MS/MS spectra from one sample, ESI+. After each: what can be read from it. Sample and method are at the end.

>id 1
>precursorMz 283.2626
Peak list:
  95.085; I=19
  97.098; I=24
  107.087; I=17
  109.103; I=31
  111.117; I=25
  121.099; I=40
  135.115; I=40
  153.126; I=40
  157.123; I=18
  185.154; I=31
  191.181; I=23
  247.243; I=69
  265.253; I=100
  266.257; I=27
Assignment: Composition C18H35O2+; not identified further. It comes off at 400 s.

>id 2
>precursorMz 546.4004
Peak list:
  121.065; I=7 <C8H9O+>
  133.086; I=20
  147.079; I=6 <C10H11O+>
  165.091; I=9 <C10H13O2+>
  177.112; I=16
  211.134; I=9 <C12H19O3+>
  247.206; I=17 <C17H27O+>
  291.233; I=13 <C19H31O2+>
  403.232; I=13 <C20H35O8+ (loss of C9H21N)>
  465.379; I=15 <C25H53O7+ (loss of C4H3NO)>
  493.353; I=9 <C29H49O6+ (loss of 2 H2O + NH3)>
  529.372; I=68 <C29H53O8+ (loss of NH3)>
  530.376; I=23
  546.401; I=100 <C29H56NO8+ (precursor)>
Assignment: Tentative composition C29H56NO8+. (p = 0.65). It comes off at 401 s.
Candidates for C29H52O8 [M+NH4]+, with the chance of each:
CCCCCCCCCc1ccc(OCCOCCOCCOCCOCCOCCOCCO)cc1 (38%)
CCCCCCCCCc1ccccc1OCCOCCOCCOCCOCCOCCOCCO (3%)
something else (59%)

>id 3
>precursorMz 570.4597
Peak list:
  133.086; I=19 <C6H13O3+>
  177.113; I=8 <C8H17O4+>
  215.127; I=7 <C11H19O4+>
  283.265; I=5 <C18H35O2+>
  371.230; I=5 <C16H35O9+ (loss of C13H29N)>
  487.361; I=18
  488.365; I=11
  551.418; I=3
  553.430; I=26 <C29H61O9+ (loss of NH3)>
  554.431; I=13
  555.441; I=3
  567.387; I=3
  568.449; I=6
  570.457; I=100 <C29H64NO9+ (precursor)>
Assignment: Ion C29H64NO9+, likely [M+NH4]+ of C29H60O9; structure open. This scan alone may not settle the call. (p = 0.73). It comes off at 404 s.
Candidates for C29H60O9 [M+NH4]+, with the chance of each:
CCCCCCCCCCCCCOCCOCCOCCOCCOCCOCCOCCOCCO (24%)
CC(C)CCCCCCCCCCOCCOCCOCCOCCOCCOCCOCCOCCO (5%)
something else (71%)

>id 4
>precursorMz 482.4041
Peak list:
  87.041; I=3
  89.060; I=4
  111.120; I=2
  113.132; I=4
  127.148; I=5 <C9H19+>
  133.086; I=16
  177.114; I=9
  221.140; I=4
  239.146; I=3
  283.175; I=17 <C12H27O7+ (loss of C13H29N)>
  465.378; I=100 <C25H53O7+ (loss of NH3)>
  466.382; I=28
  467.391; I=4
  482.403; I=81 <C25H56NO7+ (precursor)>
Assignment: Ion C25H56NO7+, likely [M+NH4]+ of C25H52O7; structure open. (p = 0.88). It comes off at 406 s.
Candidates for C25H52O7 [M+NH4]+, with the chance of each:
CCCCCCCCCCCCCOCCOCCOCCOCCOCCOCCO (33%)
CC(C)CCCCCCCCCCOCCOCCOCCOCCOCCOCCO (15%)
something else (52%)

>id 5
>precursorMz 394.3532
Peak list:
  85.100; I=3
  89.061; I=5
  99.117; I=1
  127.149; I=1
  133.086; I=7
  177.112; I=2
  195.123; I=19 <C8H19O5+ (loss of C13H29N)>
  196.129; I=2
  375.312; I=1
  377.326; I=100 <C21H45O5+ (loss of NH3)>
  377.404; I=2
  378.329; I=24
  379.327; I=3
  394.352; I=3 <C21H48NO5+ (precursor)>
Assignment: Ion C21H48NO5+, likely [M+NH4]+ of C21H44O5; structure open. (p = 0.90). It comes off at 407 s.
Candidates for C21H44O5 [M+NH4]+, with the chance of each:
2-[2-[2-(2-tridecoxyethoxy)ethoxy]ethoxy]ethanol, CCCCCCCCCCCCCOCCOCCOCCOCCO (25%)
2-[2-[2-[2-(11-methyldodecoxy)ethoxy]ethoxy]ethoxy]ethanol, CC(C)CCCCCCCCCCOCCOCCOCCOCCO (3%)
something else (72%)

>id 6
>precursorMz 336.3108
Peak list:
  89.060; I=10
  99.117; I=1
  101.063; I=1
  107.074; I=2
  113.137; I=2
  133.086; I=14
  151.096; I=40 <C6H15O4+ (loss of C12H27N)>
  152.099; I=7
  169.085; I=1
  257.246; I=3
  319.284; I=100 <C18H39O4+ (loss of NH3)>
  319.347; I=1
  320.287; I=24
  321.292; I=2
Assignment: Likely Triethylene Glycol Monododecyl Ether, CCCCCCCCCCCCOCCOCCOCCO or a close isomer (C18H38O4, [M+NH4]+). Class: Organooxygen compounds. (p = 0.81). It comes off at 415 s.
Candidates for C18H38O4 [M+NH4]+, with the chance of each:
Triethylene Glycol Monododecyl Ether, CCCCCCCCCCCCOCCOCCOCCO (81%)
something else (19%)

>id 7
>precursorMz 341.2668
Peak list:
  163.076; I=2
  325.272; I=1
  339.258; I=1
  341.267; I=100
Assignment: Composition C18H38NaO4+; not identified further. Another ion of the same compound would help confirm this. It comes off at 416 s.

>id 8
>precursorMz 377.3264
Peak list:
  85.103; I=6
  89.060; I=9
  99.119; I=4
  113.133; I=8 <C8H17+>
  127.149; I=4 <C9H19+>
  133.087; I=15
  151.098; I=10
  177.112; I=12
  195.123; I=65 <C8H19O5+ (loss of C13H26)>
  196.124; I=7
  295.258; I=6
  319.290; I=5
  363.312; I=30 <C20H43O5+ (loss of CH2)>
  377.326; I=100 <C21H45O5+ (precursor)>
Assignment: Ion C21H45O5+, likely [M+H]+ of C21H44O5; structure open. Class: Organooxygen compounds. (p = 0.85). It comes off at 416 s.
Candidates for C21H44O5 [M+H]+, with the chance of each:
2-[2-[2-(2-tridecoxyethoxy)ethoxy]ethoxy]ethanol, CCCCCCCCCCCCCOCCOCCOCCOCCO (24%)
something else (76%)

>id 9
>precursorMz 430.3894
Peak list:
  85.100; I=2
  133.084; I=1
  203.090; I=2
  285.246; I=9
  311.295; I=100 <C20H39O2+ (loss of C5H13NO2)>
  312.299; I=21
  313.303; I=3
  325.331; I=1
  347.319; I=1
  348.319; I=2
  413.288; I=2
  414.293; I=1
  428.374; I=5
  430.390; I=64 <C25H52NO4+ (precursor)>
Assignment: [M]+ of C25H52NO4; a weak lead is bis(2-hydroxyethyl)-methyl-(2-octadecanoyloxyethyl)azanium, CCCCCCCCCCCCCCCCCC(=O)OCC[N+](C)(CCO)CCO or something close to it. (p = 0.61). It comes off at 418 s.
Candidates, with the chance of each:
bis(2-hydroxyethyl)-methyl-(2-octadecanoyloxyethyl)azanium, CCCCCCCCCCCCCCCCCC(=O)OCC[N+](C)(CCO)CCO as [M]+ (61%)
2-(2-prop-2-enoxyethoxy)ethyl octadecanoate, C=CCOCCOCCOC(=O)CCCCCCCCCCCCCCCCC as [M+NH4]+ (4%)
2-[2-[2-(methylamino)ethoxy]ethoxy]ethyl octadecanoate, CCCCCCCCCCCCCCCCCC(=O)OCCOCCOCCNC as [M+H]+ (3%)
something else (32%)

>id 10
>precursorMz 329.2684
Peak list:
  93.068; I=9
  97.101; I=8 <C7H13+>
  121.100; I=27 <C9H13+>
  123.117; I=18 <C9H15+>
  135.117; I=24 <C10H15+ (loss of C9H22O4)>
  149.135; I=9
  219.211; I=66 <C16H27+ (loss of C3H10O4)>
  220.212; I=9
  237.221; I=100 <C16H29O+ (loss of C3H8O3)>
  238.223; I=19
  255.231; I=19 <C16H31O2+ (loss of C3H6O2)>
  311.258; I=27 <C19H35O3+ (loss of H2O)>
  312.266; I=10
  329.269; I=49 <C19H37O4+ (precursor)>
Assignment: Probably MG 16:1, C19H36O4, as [M+H]+. (p = 0.77). It comes off at 420 s.

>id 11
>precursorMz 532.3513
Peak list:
  89.059; I=6 <C4H9O2+>
  133.086; I=19 <C6H13O3+>
  177.112; I=10 <C8H17O4+>
  239.150; I=16 <C10H23O6+>
  255.231; I=6 <C16H31O2+>
  435.367; I=100 <C24H51O6+ (loss of H3NO3S)>
  436.369; I=22
  437.372; I=4
  452.395; I=85
  453.394; I=22
  495.371; I=6
  529.334; I=6
  529.367; I=6
  530.346; I=4
Assignment: [M+NH4]+ of C24H50O9S; a weak lead is CCCCCCCCCCCCCCOCCOCCOCCOCCOCCOS(=O)(=O)O or something close to it. (p = 0.52). It comes off at 421 s.
Candidates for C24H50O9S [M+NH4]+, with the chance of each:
CCCCCCCCCCCCCCOCCOCCOCCOCCOCCOS(=O)(=O)O (52%)
something else (48%)

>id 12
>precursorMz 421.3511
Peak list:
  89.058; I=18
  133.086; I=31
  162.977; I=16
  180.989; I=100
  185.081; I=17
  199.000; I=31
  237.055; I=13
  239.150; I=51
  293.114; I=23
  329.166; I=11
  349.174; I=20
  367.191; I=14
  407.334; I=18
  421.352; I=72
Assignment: Ion C23H49O6+, likely [M+H]+ of C23H48O6; structure open. Some main peaks are unassigned, so the spectrum may be mixed. It comes off at 422 s.

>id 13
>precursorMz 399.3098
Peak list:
  95.086; I=1 <C7H11+>
  107.070; I=14 <C4H11O3+>
  183.104; I=1
  187.021; I=2
  285.239; I=1
  311.297; I=6 <C20H39O2+ (loss of CH5NaO3)>
  312.294; I=1
  317.304; I=1 <C19H41O3+ (loss of C2H3NaO2)>
  318.307; I=1
  339.262; I=1
  380.318; I=1
  397.203; I=1
  397.257; I=1
  399.308; I=100 <C21H44NaO5+ (precursor)>
Assignment: Tentative composition C21H44NaO5+. Another ion of the same compound would help confirm this. (p = 0.68). It comes off at 432 s.

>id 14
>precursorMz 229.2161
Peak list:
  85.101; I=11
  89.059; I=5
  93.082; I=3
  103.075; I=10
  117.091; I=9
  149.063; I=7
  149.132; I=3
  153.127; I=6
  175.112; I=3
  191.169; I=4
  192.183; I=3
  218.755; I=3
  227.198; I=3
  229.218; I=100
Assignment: Ion C14H29O2+, likely [M+H]+ of C14H28O2; structure open. It comes off at 433 s.

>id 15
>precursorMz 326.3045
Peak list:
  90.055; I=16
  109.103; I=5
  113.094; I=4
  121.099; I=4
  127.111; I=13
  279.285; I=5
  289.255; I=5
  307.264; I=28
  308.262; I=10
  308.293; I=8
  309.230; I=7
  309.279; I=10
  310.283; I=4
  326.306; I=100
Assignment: Composition C20H40NO2+; not identified further. It comes off at 433 s.

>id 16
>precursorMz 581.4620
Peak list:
  131.106; I=60 <C7H15O2+>
  145.121; I=15 <C8H17O2+>
  149.116; I=13 <C7H17O3+>
  203.164; I=33 <C11H23O3+>
  221.177; I=15
  255.232; I=33 <C16H31O2+>
  275.223; I=24 <C15H31O4+>
  293.235; I=8
  347.279; I=13 <C19H39O5+>
  419.333; I=7
  501.378; I=100 <C28H53O7+ (loss of C3H12O2)>
  502.380; I=26
  579.391; I=10
  581.459; I=33 <C31H65O9+ (precursor)>
Assignment: Tentative composition C31H65O9+. (p = 0.55). It comes off at 434 s.

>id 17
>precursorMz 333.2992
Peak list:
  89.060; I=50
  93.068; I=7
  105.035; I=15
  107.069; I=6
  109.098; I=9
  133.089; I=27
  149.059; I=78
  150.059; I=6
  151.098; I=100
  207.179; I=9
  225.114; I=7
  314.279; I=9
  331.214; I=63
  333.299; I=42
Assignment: Ion C19H41O4+, likely [M+H]+ of C19H40O4; structure open. It comes off at 436 s.

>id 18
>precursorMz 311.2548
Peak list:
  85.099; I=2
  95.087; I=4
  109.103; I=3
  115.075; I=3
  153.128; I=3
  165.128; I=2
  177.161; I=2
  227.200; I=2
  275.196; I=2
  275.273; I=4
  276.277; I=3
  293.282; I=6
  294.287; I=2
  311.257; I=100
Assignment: Composition C17H36NaO3+; not identified further. Another ion of the same compound would help confirm this. It comes off at 437 s.

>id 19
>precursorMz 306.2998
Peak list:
  81.072; I=13
  89.058; I=9
  95.085; I=26 <C7H11+>
  99.114; I=11
  107.071; I=69 <C4H11O3+ (loss of C13H29N)>
  108.078; I=10
  121.100; I=11 <C9H13+ (loss of C8H27NO3)>
  123.077; I=10
  123.116; I=23 <C9H15+ (loss of C8H25NO3)>
  219.174; I=10
  261.222; I=15
  289.276; I=100 <C17H37O3+ (loss of NH3)>
  290.276; I=25
  304.314; I=11
Assignment: Tentative composition C17H40NO3+. (p = 0.61). It comes off at 438 s.

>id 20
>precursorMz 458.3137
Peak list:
  133.084; I=9
  151.097; I=9 <C6H15O4+>
  213.111; I=10 <C11H17O4+>
  231.124; I=13 <C11H19O5+>
  285.242; I=15
  311.297; I=6 <C20H39O2+ (loss of CH9NO5S)>
  339.324; I=11
  352.358; I=7
  353.364; I=7
  361.331; I=100 <C21H45O4+ (loss of H3NO3S)>
  362.335; I=16
  378.358; I=15
  441.316; I=9
  456.323; I=10
Assignment: [M+NH4]+ of C21H44O7S; a weak lead is 2-[2-(2-pentadecoxyethoxy)ethoxy]ethyl hydrogen sulfate, CCCCCCCCCCCCCCCOCCOCCOCCOS(=O)(=O)O or something close to it. Class: Organic sulfuric acids and derivatives. This scan alone may not settle the call. (p = 0.58). It comes off at 439 s.
Candidates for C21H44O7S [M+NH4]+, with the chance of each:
2-[2-(2-pentadecoxyethoxy)ethoxy]ethyl hydrogen sulfate, CCCCCCCCCCCCCCCOCCOCCOCCOS(=O)(=O)O (58%)
something else (42%)

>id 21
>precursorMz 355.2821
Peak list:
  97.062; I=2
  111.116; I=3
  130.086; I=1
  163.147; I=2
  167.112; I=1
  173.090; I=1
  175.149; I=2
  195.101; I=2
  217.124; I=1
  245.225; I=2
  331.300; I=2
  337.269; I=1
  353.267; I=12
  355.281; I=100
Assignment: Tentative composition C19H40NaO4+. Another ion of the same compound would help confirm this. It comes off at 441 s.

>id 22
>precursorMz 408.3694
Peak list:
  89.060; I=4
  107.071; I=2
  133.087; I=7
  151.099; I=1
  177.114; I=4
  195.124; I=18 <C8H19O5+>
  196.127; I=1
  285.283; I=1
  327.082; I=1
  391.343; I=100 <C22H47O5+ (loss of NH3)>
  392.346; I=21
  393.347; I=4
  408.367; I=3 <C22H50NO5+ (precursor)>
Assignment: [M+NH4]+ of C22H46O5; a weak lead is 2-[2-[2-(2-tetradecoxyethoxy)ethoxy]ethoxy]ethanol, CCCCCCCCCCCCCCOCCOCCOCCOCCO or something close to it. Class: Organooxygen compounds. (p = 0.62). It comes off at 456 s.
Candidates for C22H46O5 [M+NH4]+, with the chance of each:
2-[2-[2-(2-tetradecoxyethoxy)ethoxy]ethoxy]ethanol, CCCCCCCCCCCCCCOCCOCCOCCOCCO (62%)
something else (38%)

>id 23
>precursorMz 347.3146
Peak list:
  85.100; I=13 <C6H13+>
  89.059; I=40
  95.084; I=8
  107.067; I=7
  117.091; I=4 <C6H13O2+>
  133.087; I=32
  134.087; I=10
  151.096; I=100 <C6H15O4+ (loss of C14H28)>
  152.100; I=11
  197.227; I=5 <C14H29+ (loss of C6H14O4)>
  313.251; I=4
  327.284; I=15
  331.310; I=9
  347.315; I=21 <C20H43O4+ (precursor)>
Assignment: Ion C20H43O4+, likely [M+H]+ of C20H42O4; structure open. This scan alone may not settle the call. (p = 0.89). It comes off at 458 s.
Candidates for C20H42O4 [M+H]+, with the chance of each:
2-[2-(2-tetradecoxyethoxy)ethoxy]ethanol, CCCCCCCCCCCCCCOCCOCCOCCO (31%)
1-[2-[2-(2-hexoxyethoxy)ethoxy]ethoxy]octane, CCCCCCCCOCCOCCOCCOCCCCCC (3%)
2-[2-(2-tetradecan-7-yloxyethoxy)ethoxy]ethanol, CCCCCCCC(CCCCCC)OCCOCCOCCO (3%)
1-[2-[2-(2-heptoxyethoxy)ethoxy]ethoxy]heptane, CCCCCCCOCCOCCOCCOCCCCCCC (3%)
something else (60%)

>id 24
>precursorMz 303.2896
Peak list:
  85.100; I=6 <C6H13+>
  89.060; I=52
  95.082; I=5
  98.102; I=5
  107.070; I=100 <C4H11O3+ (loss of C14H28)>
  177.090; I=5
  185.094; I=5
  189.122; I=6
  205.121; I=6
  267.154; I=7
  269.173; I=6
  284.262; I=5
  301.160; I=7
  303.293; I=13 <C18H39O3+ (precursor)>
Assignment: Ion C18H39O3+, likely [M+H]+ of C18H38O3; structure open. This scan alone may not settle the call. (p = 0.87). It comes off at 460 s.
Candidates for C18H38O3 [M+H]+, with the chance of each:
2-(2-tetradecoxyethoxy)ethanol, CCCCCCCCCCCCCCOCCOCCO (41%)
something else (59%)

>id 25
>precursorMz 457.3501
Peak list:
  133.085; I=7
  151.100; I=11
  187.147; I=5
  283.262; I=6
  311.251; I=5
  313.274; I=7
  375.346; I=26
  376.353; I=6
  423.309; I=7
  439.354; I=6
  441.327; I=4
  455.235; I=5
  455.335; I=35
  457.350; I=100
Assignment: No confident match or formula. It comes off at 465 s.

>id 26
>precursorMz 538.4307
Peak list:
  133.087; I=5
  177.114; I=2
  283.172; I=1
  283.263; I=100 <C18H35O2+>
  284.266; I=21
  285.271; I=2
  299.294; I=1
  327.202; I=2
  343.321; I=1
  521.405; I=14 <C28H57O8+ (loss of NH3)>
  522.408; I=6
  535.345; I=2
  536.345; I=3
  538.431; I=15 <C28H60NO8+ (precursor)>
Assignment: Likely CCCCCCCCCCCCCCCC(=O)OCCOCCOCCOCCOCCOCCO or a close isomer (C28H56O8, [M+NH4]+). Class: Fatty Acyls. (p = 0.71). It comes off at 472 s.
Candidates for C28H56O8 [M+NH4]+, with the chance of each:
CCCCCCCCCCCCCCCC(=O)OCCOCCOCCOCCOCCOCCO (71%)
something else (29%)

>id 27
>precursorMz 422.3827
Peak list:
  89.059; I=6
  107.070; I=2
  133.086; I=8
  177.112; I=4
  195.122; I=18 <C8H19O5+>
  196.126; I=1
  299.296; I=1
  405.357; I=100 <C23H49O5+ (loss of NH3)>
  406.361; I=26
  407.298; I=1
  407.364; I=3
  422.382; I=2 <C23H52NO5+ (precursor)>
Assignment: [M+NH4]+ of C23H48O5; a weak lead is 2-[2-[2-(2-pentadecoxyethoxy)ethoxy]ethoxy]ethanol, CCCCCCCCCCCCCCCOCCOCCOCCOCCO or something close to it. Class: Organooxygen compounds. (p = 0.65). It comes off at 477 s.
Candidates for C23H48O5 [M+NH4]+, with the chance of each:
2-[2-[2-(2-pentadecoxyethoxy)ethoxy]ethoxy]ethanol, CCCCCCCCCCCCCCCOCCOCCOCCOCCO (65%)
something else (35%)

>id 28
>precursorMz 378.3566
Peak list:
  83.086; I=2
  89.059; I=6
  90.062; I=2
  107.069; I=1
  111.116; I=2
  133.087; I=13
  134.087; I=2
  151.096; I=60 <C6H15O4+>
  152.102; I=3
  255.265; I=2
  299.297; I=2
  361.331; I=100 <C21H45O4+ (loss of NH3)>
  362.336; I=20
  363.332; I=2
Assignment: [M+NH4]+ of C21H44O4; a weak lead is 2-[2-(2-pentadecoxyethoxy)ethoxy]ethanol, CCCCCCCCCCCCCCCOCCOCCOCCO or something close to it. (p = 0.62). It comes off at 478 s.
Candidates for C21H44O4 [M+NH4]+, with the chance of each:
2-[2-(2-pentadecoxyethoxy)ethoxy]ethanol, CCCCCCCCCCCCCCCOCCOCCOCCO (62%)
something else (38%)

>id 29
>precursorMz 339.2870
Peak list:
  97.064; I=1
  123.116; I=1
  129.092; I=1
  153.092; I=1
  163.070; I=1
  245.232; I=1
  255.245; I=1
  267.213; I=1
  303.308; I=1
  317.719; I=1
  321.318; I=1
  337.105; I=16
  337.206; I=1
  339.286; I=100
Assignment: Composition C19H40NaO3+; not identified further. Another ion of the same compound would help confirm this. It comes off at 479 s.

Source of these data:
Source given for the study: Homo sapiens
Instrument: maXis
Preparation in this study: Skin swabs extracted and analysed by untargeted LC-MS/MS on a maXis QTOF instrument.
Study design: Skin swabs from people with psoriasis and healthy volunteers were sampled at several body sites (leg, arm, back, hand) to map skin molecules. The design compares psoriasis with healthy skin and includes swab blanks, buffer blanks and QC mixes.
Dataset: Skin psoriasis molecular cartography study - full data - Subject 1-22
